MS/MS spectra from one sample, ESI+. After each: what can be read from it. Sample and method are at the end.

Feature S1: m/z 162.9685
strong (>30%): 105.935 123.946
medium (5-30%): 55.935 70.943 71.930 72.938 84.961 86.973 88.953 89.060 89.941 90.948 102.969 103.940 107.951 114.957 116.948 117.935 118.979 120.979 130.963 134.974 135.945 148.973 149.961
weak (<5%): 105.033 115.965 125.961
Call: Likely inorganic or metal-containing ion. RT 1373 s. Energy setting: 30.

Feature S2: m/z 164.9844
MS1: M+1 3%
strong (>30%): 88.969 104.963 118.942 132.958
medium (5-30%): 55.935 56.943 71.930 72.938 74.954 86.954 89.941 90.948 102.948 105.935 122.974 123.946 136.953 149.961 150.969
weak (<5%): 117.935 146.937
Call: Likely inorganic or metal-containing ion. RT 1381 s. Energy setting: 30.

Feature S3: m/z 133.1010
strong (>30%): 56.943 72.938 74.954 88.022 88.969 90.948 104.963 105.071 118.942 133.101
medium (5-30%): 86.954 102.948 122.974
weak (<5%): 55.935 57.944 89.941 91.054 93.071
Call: Likely inorganic or metal-containing ion. RT 1393 s. Energy setting: 30.

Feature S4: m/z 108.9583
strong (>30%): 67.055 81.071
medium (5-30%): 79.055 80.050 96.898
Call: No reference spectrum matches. Formula: undetermined. The spectrum may be mixed. RT 1393 s. Energy setting: 30.

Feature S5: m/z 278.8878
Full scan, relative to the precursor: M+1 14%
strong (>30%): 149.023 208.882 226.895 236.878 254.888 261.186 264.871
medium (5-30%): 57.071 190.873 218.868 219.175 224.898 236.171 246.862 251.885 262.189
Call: Likely inorganic or metal-containing ion. RT 1400 s. Energy setting: 30.

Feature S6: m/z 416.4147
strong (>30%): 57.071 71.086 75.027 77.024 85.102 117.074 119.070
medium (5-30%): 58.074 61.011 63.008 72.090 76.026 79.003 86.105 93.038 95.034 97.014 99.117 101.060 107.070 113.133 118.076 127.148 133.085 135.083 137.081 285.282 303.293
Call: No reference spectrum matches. Formula: undetermined. Fragments with one fitting formula: 119.070 C5H11O3+, 113.133 C8H17+, 107.070 C4H11O3+, 101.060 C5H9O2+, 99.117 C7H15+, 85.102 C6H13+, 77.024 C2H5O3+, 71.086 C5H11+. RT 1395 s. Energy setting: 30.

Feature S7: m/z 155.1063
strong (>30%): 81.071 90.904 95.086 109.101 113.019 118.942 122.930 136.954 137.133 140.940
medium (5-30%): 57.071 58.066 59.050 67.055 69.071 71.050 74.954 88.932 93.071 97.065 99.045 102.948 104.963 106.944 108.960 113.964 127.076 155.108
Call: Ion C9H15O2+, likely [M+H]+ of C9H14O2; structure open. Some main peaks are unassigned, so the spectrum may be mixed. RT 1402 s. Energy setting: 30.

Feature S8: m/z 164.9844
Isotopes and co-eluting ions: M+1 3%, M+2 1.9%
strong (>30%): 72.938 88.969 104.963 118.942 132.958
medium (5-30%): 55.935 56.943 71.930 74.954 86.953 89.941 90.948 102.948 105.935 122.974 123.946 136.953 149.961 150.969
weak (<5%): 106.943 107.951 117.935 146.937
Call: Likely inorganic or metal-containing ion. RT 1413 s. Energy setting: 30.

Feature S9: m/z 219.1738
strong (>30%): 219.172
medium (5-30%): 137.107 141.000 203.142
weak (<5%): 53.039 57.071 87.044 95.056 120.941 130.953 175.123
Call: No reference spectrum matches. Formula: undetermined. Fragments with one fitting formula: 57.071 C4H9+. RT 1381 s. Energy setting: 30.

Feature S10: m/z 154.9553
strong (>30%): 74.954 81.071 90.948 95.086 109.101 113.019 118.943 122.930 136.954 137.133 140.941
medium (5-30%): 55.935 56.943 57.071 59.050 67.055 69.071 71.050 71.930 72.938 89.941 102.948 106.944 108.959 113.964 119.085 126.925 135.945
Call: Reads as iron adduct ion (FeC2H8O2Cl+). RT 1376 s. Energy setting: 30.

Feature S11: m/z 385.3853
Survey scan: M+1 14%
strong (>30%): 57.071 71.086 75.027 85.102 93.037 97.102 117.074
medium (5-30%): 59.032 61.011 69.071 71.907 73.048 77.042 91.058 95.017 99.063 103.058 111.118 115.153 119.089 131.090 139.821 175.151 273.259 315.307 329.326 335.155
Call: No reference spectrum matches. Formula: undetermined. Losses from the precursor: C4H8 to 329.326. Fragments with one fitting formula: 111.118 C8H15+, 97.102 C7H13+, 85.102 C6H13+, 71.086 C5H11+. RT 1393 s. Energy setting: 30.

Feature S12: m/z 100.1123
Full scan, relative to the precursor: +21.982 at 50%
strong (>30%): 55.055 [C4H7+] 83.086 [C6H11+]
medium (5-30%): 56.050 [C3H6N+] 58.066 [C3H8N+] 59.050 71.050 72.045 82.066
Call: Ion C6H14N+, likely [M+H]+ of C6H13N; structure open. Class: Organonitrogen compounds. RT 1386 s. Energy setting: 30.
Chance of each structure for C6H13N [M+H]+: Cyclohexylamine, NC1CCCCC1 (0.35) | other (0.65)

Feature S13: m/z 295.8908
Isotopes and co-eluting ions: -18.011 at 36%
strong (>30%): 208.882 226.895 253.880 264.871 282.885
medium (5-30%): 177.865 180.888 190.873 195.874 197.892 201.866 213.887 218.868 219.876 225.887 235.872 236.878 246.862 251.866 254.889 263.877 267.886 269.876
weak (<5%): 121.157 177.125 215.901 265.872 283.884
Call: Likely inorganic or metal-containing ion. RT 1405 s. Energy setting: 30.

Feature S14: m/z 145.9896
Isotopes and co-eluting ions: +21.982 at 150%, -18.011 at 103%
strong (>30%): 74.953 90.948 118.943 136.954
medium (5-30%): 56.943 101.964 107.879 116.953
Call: Likely inorganic or metal-containing ion. RT 1374 s. Energy setting: 30.

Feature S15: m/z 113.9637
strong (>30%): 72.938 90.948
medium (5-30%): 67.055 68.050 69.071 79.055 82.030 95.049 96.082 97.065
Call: Reads as iron adduct ion (FeC2H4NO+). RT 1402 s. Energy setting: 30.

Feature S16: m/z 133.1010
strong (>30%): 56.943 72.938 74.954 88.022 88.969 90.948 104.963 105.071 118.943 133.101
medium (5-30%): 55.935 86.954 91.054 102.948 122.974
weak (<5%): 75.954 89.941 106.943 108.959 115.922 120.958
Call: Likely inorganic or metal-containing ion. RT 1416 s. Energy setting: 30.

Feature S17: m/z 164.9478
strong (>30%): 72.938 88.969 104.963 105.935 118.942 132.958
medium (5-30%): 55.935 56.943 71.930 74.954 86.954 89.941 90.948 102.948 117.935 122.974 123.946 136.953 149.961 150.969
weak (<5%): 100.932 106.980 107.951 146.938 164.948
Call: Reads as iron adduct ion (FeC2H5O5+). RT 1389 s. Energy setting: 30.

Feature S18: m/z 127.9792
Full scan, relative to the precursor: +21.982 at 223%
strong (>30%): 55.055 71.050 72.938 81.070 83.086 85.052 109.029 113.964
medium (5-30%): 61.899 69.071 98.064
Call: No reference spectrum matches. Formula: undetermined. RT 1410 s. Energy setting: 30.

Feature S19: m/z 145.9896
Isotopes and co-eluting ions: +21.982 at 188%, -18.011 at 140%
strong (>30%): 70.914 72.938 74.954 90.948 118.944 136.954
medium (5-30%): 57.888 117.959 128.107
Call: Likely inorganic or metal-containing ion. RT 1409 s. Energy setting: 30.

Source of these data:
Organism or sample type: Homo sapiens
Instrument: Agilent 6545 QTOF
Genotype: control (empty vector)
Material: breast cancer cells
Strain: MDA-MB-231
Extract: 80% methanol
Sample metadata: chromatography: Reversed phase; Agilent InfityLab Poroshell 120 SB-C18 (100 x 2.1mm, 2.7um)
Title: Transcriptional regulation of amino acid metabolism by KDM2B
